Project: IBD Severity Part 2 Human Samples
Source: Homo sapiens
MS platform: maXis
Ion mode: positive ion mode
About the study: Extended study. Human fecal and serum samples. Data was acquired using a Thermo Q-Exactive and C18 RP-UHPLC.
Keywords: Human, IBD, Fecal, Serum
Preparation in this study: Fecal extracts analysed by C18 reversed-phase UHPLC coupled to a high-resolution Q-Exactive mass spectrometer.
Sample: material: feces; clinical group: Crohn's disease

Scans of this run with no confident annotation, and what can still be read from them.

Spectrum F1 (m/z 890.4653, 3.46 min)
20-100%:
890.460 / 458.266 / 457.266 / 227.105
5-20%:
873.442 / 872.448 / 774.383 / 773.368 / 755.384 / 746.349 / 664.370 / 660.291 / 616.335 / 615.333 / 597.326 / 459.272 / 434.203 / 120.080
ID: By mass alone: 120.080 C8H10N+. Formula: undetermined. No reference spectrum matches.

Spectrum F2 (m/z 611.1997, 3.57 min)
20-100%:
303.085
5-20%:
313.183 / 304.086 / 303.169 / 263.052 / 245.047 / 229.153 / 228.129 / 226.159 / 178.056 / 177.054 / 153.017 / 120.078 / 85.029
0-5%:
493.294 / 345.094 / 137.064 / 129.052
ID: Likely Hesperidin, COc1ccc(C2CC(=O)c3c(O)cc(OC4OC(COC5OC(C)C(O)C(O)C5O)C(O)C(O)C4O)cc3O2)cc1O or a close isomer (C28H34O15, [M+H]+). Class: Flavonoids.
Chance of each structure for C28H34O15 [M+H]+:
- Hesperidin, COc1ccc(C2CC(=O)c3c(O)cc(OC4OC(COC5OC(C)C(O)C(O)C5O)C(O)C(O)C4O)cc3O2)cc1O (7%)
- Neohesperidin, COc1ccc(C2CC(=O)c3c(O)cc(OC4OC(CO)C(O)C(O)C4OC4OC(C)C(O)C(O)C4O)cc3O2)cc1O (3%)
- COc1ccc(C=CC(=O)c2c(O)cc(OC3OC(CO)C(O)C(O)C3OC3OC(C)C(O)C(O)C3O)cc2O)cc1O (3%)
- not listed (87%)
Annotated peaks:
- 345.094: C18H17O7+
- 303.085: C16H15O6+
- 263.052: C13H11O6+
- 245.047: C6H13O10+
- 177.054: C10H9O3+
- 153.017: C7H5O4+
- 85.029: C4H5O2+

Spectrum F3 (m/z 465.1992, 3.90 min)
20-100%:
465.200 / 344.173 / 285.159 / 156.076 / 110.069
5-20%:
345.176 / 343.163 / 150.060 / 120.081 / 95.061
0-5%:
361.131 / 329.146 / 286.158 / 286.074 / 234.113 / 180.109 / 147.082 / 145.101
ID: Likely formula C24H30N2O6 ([M+Na]+, ion C24H30N2NaO6+). Another ion of the same compound would help confirm this.
Annotated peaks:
- 465.200: C24H30N2NaO6+ (precursor)
- 156.076: C9H11NNa+
- 145.101: C11H13+
- 120.081: C8H10N+
- 95.061: C5H7N2+

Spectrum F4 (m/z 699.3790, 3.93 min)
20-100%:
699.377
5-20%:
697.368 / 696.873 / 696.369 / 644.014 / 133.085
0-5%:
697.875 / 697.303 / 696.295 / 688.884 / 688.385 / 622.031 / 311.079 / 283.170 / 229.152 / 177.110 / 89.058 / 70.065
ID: By mass alone: 89.058 C4H9O2+, 70.065 C4H8N+. Often a marker: 89.058 (polyethylene glycol unit); isomers are possible. Formula: undetermined. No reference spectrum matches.

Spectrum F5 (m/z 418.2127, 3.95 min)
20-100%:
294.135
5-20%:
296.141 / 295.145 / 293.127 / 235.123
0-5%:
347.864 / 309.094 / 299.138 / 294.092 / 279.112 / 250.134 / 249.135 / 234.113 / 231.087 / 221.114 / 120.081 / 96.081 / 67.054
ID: Formula candidates: C23H33NO4P+ (89% of fragment height). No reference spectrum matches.

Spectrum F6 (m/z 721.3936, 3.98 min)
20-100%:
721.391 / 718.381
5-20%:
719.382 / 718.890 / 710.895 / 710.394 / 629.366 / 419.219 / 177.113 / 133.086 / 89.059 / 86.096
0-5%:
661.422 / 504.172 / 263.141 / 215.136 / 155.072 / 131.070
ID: By mass alone: 89.059 C4H9O2+, 86.096 C5H12N+. Often a marker: 89.059 (polyethylene glycol unit), 86.096 (leucine or isoleucine immonium); isomers are possible. Formula: undetermined. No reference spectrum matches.

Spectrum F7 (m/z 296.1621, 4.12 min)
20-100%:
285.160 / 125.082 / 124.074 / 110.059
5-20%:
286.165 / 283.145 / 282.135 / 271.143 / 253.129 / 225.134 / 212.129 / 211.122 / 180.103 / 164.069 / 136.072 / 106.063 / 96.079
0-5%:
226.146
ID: Formula candidates: C12H27NO5P+ (66% of fragment height). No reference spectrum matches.

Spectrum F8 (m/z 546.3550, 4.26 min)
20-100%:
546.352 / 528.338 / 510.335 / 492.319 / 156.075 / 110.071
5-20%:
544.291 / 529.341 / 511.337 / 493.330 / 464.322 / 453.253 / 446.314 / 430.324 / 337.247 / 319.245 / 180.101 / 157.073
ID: [M+H]+ of C30H47N3O6; best candidate, uncertain: His-CA, CC(CCC(=O)NC(Cc1cnc[nH]1)C(=O)O)C1CCC2C3C(O)CC4CC(O)CCC4(C)C3CC(O)C12C. Class: Steroids and steroid derivatives.
Chance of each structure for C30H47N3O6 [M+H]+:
- His-CA, CC(CCC(=O)NC(Cc1cnc[nH]1)C(=O)O)C1CCC2C3C(O)CC4CC(O)CCC4(C)C3CC(O)C12C (50%)
- not listed (50%)
Annotated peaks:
- 546.352: C30H48N3O6+ (precursor)
- 528.338: C30H46N3O5+ loss of H2O
- 492.319: C30H42N3O3+ loss of 3 H2O
- 464.322: C29H42N3O2+ loss of CH6O4
- 446.314: C29H40N3O+
- 430.324: C22H44N3O5+
- 337.247: C19H33N2O3+
- 319.245: C17H35O5+
- 180.101: C10H14NO2+
- 157.073: C10H9N2+
- 156.075: C6H10N3O2+
- 110.071: C5H8N3+

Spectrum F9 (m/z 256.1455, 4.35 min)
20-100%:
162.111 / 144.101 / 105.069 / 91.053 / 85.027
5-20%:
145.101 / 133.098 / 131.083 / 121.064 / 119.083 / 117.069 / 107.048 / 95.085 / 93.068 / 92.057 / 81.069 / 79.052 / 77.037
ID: By mass alone: 145.101 C11H13+, 105.069 C8H9+, 95.085 C7H11+, 81.069 C6H9+. Formula: undetermined. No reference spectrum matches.

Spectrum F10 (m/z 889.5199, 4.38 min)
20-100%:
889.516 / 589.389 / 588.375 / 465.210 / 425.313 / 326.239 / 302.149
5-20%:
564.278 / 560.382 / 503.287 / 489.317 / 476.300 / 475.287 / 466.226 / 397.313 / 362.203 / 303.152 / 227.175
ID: [M+H]+ of C47H68N8O9; a weak lead is CC(C)CC(N)C(=O)NC(CC(C)C)C(=O)NC(C(=O)NC(C(=O)NC(Cc1ccc(O)cc1)C(=O)N1CCCC1C(=O)NC(Cc1c[nH]c2ccccc12)C(=O)O)C(C)C)C(C)C or something close to it. Class: Polypeptides.
Chance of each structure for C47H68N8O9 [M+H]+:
- CC(C)CC(N)C(=O)NC(CC(C)C)C(=O)NC(C(=O)NC(C(=O)NC(Cc1ccc(O)cc1)C(=O)N1CCCC1C(=O)NC(Cc1c[nH]c2ccccc12)C(=O)O)C(C)C)C(C)C (62%)
- not listed (38%)
Annotated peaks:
- 889.516: C47H69N8O9+ (precursor)
- 397.313: C21H41N4O3+
- 227.175: C12H23N2O2+

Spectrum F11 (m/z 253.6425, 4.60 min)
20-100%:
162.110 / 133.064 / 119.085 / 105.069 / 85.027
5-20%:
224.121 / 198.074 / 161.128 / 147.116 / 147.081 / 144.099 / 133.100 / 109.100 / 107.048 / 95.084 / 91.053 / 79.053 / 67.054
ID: Formula: undetermined. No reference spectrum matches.

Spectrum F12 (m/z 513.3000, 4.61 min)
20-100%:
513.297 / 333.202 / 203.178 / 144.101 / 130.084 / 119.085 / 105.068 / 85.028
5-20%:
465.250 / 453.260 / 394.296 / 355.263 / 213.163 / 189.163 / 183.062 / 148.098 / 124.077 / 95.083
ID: Tentative composition C26H45N2O6S+.
Chance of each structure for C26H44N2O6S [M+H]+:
- CCCCCCCC=CC=CC=CC(CC(=O)OC(CC(=O)[O-])C[N+](C)(C)C)SCC(N)C(=O)O (in silico) (15%)
- not listed (85%)
Annotated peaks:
- 513.297: C26H45N2O6S+ (precursor)
- 453.260: C25H41O5S+ loss of CH4N2O
- 333.202: C20H29O4+
- 213.163: C16H21+
- 203.178: C15H23+
- 189.163: C14H21+
- 183.062: C9H11O4+
- 144.101: C7H14NO2+
- 130.084: C6H12NO2+
- 119.085: C9H11+
- 105.068: C8H9+
- 95.083: C7H11+
- 85.028: C4H5O2+

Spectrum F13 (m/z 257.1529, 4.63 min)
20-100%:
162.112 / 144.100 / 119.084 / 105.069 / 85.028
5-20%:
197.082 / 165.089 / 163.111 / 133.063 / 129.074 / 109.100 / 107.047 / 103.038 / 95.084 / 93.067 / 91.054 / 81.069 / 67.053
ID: By mass alone: 109.100 C8H13+, 91.054 C7H7+, 85.028 C4H5O2+, 81.069 C6H9+. Formula: undetermined. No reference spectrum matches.

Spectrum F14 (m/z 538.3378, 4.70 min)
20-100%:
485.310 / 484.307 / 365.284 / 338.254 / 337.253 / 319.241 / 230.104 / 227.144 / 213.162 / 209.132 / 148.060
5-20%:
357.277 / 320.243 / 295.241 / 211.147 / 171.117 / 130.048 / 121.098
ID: [M+H]+ of C29H47NO8; best candidate, uncertain: Glu-CA, CC(CCC(=O)NC(CCC(=O)O)C(=O)O)C1CCC2C3C(O)CC4CC(O)CCC4(C)C3CC(O)C12C. Class: Steroids and steroid derivatives.
Chance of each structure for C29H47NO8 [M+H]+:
- Glu-CA, CC(CCC(=O)NC(CCC(=O)O)C(=O)O)C1CCC2C3C(O)CC4CC(O)CCC4(C)C3CC(O)C12C (55%)
- not listed (45%)
Annotated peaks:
- 357.277: C24H37O2+
- 337.253: C17H37O6+
- 295.241: C22H31+
- 213.162: C16H21+
- 211.147: C16H19+
- 209.132: C16H17+
- 148.060: C5H10NO4+
- 130.048: C5H8NO3+

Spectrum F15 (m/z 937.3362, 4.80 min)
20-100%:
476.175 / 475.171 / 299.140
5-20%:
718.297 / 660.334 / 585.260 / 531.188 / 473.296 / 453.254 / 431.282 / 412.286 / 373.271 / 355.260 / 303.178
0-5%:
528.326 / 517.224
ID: Tentative composition C45H53N4O18+.
Chance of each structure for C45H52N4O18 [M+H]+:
- Bilirubin diglucuronide, C=CC1=C(C)C(=Cc2[nH]c(Cc3[nH]c(C=C4NC(=O)C(C)=C4C=C)c(C)c3CCC(=O)OC3OC(C(=O)O)C(O)C(O)C3O)c(CCC(=O)OC3OC(C(=O)O)C(O)C(O)C3O)c2C)NC1=O (21%)
- not listed (79%)
Annotated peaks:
- 431.282: C20H39N4O6+
- 373.271: C24H37O3+
- 355.260: C24H35O2+
- 299.140: C22H19O+

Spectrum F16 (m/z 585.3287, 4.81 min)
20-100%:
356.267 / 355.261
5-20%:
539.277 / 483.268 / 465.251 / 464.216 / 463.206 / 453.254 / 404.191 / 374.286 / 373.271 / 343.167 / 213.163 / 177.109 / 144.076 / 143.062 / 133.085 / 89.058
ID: [M+H]+ of C30H48O11; a weak lead is Cholic acid glucuronide, CC(CCC(=O)O)C1CCC2C3C(O)CC4CC(OC5OC(C(=O)O)C(O)C(O)C5O)CCC4(C)C3CC(O)C12C or something close to it. Class: Steroids and steroid derivatives.
Chance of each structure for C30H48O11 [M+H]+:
- Cholic acid glucuronide, CC(CCC(=O)O)C1CCC2C3C(O)CC4CC(OC5OC(C(=O)O)C(O)C(O)C5O)CCC4(C)C3CC(O)C12C (24%)
- hyocholate 6-O-(beta-glucuronate), CC(CCC(=O)O)C1CCC2C3C(O)C(OC4OC(C(=O)O)C(O)C(O)C4O)C4CC(O)CCC4(C)C3CCC12C (5%)
- not listed (71%)
Annotated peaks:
- 539.277: C28H43O10+ loss of C2H6O
- 483.268: C29H39O6+
- 373.271: C24H37O3+
- 355.261: C24H35O2+
- 213.163: C16H21+
- 133.085: C6H13O3+
- 89.058: C4H9O2+

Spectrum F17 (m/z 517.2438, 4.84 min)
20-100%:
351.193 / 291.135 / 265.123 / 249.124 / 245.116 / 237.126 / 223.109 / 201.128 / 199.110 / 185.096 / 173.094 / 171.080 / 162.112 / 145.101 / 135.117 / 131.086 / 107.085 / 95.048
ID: Tentative composition C28H37O9+.
Annotated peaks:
- 351.193: C23H27O3+
- 291.135: C20H19O2+
- 249.124: C18H17O+
- 245.116: C15H17O3+
- 237.126: C17H17O+
- 223.109: C16H15O+
- 199.110: C14H15O+
- 185.096: C13H13O+
- 173.094: C12H13O+
- 171.080: C12H11O+
- 135.117: C10H15+
- 131.086: C10H11+
- 107.085: C8H11+
- 95.048: C6H7O+

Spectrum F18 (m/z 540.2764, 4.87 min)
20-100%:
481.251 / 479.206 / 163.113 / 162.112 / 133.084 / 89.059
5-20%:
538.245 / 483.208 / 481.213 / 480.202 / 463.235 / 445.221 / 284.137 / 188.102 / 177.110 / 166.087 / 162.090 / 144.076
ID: Tentative composition C26H42N3O7S+. The call may need more than this one scan.
Annotated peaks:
- 483.208: C23H35N2O7S+ loss of C3H7N
- 480.202: C24H34NO7S+ loss of C2H8N2
- 479.206: C25H35O7S+ loss of CH7N3
- 284.137: C16H18N3O2+
- 188.102: C7H14N3O3+
- 166.087: C6H16NO2S+
- 162.112: C7H16NO3+
- 162.090: C10H12NO+
- 144.076: C5H10N3O2+

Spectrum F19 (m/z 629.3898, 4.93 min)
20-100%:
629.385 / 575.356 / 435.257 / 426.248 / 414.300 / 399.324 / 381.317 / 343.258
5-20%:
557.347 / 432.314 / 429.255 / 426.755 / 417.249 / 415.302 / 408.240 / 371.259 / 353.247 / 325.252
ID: Tentative composition C33H57O11+. Another ion of the same compound would help confirm this.

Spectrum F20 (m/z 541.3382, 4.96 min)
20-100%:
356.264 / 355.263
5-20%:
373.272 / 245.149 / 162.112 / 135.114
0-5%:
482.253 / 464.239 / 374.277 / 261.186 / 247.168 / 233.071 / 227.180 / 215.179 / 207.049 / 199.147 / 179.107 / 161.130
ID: Likely formula C29H48O9 ([M+H]+, ion C29H49O9+). Some main peaks are unassigned, so the spectrum may be mixed.

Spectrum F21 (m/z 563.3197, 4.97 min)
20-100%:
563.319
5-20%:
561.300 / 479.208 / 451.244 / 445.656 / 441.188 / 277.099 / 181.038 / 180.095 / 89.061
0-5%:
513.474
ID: Ion formula C29H48NaO9+; adduct and structure open. Another ion of the same compound would help confirm this.

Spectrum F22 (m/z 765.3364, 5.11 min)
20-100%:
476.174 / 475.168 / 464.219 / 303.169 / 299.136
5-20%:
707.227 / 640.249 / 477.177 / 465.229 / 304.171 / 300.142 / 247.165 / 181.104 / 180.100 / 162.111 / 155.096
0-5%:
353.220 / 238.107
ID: Likely formula C39H48N4O12 ([M+H]+, ion C39H49N4O12+). Class: Tetrapyrroles and derivatives.
Annotated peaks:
- 477.177: C18H29N4O11+
- 353.220: C22H29N2O2+
- 303.169: C17H23N2O3+
- 299.136: C17H19N2O3+
- 238.107: C12H16NO4+
- 180.100: C10H14NO2+
- 162.111: C7H16NO3+

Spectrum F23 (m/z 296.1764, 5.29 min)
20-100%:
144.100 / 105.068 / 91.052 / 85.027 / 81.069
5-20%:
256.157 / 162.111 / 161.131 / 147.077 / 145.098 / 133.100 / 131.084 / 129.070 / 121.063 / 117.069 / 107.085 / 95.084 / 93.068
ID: By mass alone: 133.100 C10H13+, 117.069 C9H9+, 107.085 C8H11+, 85.027 C4H5O2+. Formula: undetermined. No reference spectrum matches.

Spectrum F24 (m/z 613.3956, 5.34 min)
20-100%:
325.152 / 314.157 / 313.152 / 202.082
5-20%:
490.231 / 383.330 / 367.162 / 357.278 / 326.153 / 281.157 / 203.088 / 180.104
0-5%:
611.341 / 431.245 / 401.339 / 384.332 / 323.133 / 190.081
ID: Ion formula C33H57O10+; adduct and structure open. A better scan would help confirm this.

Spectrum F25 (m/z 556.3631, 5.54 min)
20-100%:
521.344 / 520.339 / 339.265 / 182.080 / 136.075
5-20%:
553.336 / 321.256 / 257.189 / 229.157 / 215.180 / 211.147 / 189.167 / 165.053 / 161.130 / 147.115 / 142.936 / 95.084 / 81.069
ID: Likely Tyr-DCA, CC(CCC(=O)NC(Cc1ccc(O)cc1)C(=O)O)C1CCC2C3CCC4CC(O)CCC4(C)C3CC(O)C12C or a close isomer (C33H49NO6, [M+H]+). Class: Steroids and steroid derivatives.
Chance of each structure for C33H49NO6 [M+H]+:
- Tyr-DCA, CC(CCC(=O)NC(Cc1ccc(O)cc1)C(=O)O)C1CCC2C3CCC4CC(O)CCC4(C)C3CC(O)C12C (34%)
- Tyr-CDCA, CC(CCC(=O)NC(Cc1ccc(O)cc1)C(=O)O)C1CCC2C3C(O)CC4CC(O)CCC4(C)C3CCC12C (5%)
- not listed (61%)
Annotated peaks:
- 520.339: C33H46NO4+ loss of 2 H2O
- 339.265: C24H35O+
- 321.256: C24H33+
- 257.189: C18H25O+
- 229.157: C16H21O+
- 211.147: C16H19+
- 182.080: C9H12NO3+
- 165.053: C9H9O3+
- 161.130: C12H17+
- 147.115: C11H15+
- 136.075: C8H10NO+
- 95.084: C7H11+
- 81.069: C6H9+
